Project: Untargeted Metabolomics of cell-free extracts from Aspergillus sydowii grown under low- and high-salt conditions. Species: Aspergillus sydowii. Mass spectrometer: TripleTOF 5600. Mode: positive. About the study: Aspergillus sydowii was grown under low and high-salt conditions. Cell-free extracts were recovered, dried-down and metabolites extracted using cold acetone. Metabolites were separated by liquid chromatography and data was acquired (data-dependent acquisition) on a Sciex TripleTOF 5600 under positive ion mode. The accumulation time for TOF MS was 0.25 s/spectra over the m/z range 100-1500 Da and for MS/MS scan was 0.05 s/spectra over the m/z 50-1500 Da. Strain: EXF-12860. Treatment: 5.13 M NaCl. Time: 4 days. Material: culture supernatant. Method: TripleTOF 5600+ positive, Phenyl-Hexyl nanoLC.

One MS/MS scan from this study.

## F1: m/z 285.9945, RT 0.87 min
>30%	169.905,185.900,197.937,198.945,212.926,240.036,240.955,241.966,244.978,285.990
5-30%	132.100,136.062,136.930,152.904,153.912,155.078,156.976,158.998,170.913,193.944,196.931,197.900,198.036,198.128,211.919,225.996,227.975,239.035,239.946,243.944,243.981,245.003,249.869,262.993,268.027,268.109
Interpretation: Reads as inorganic or metal-containing ion. Estimated probability 0.80.
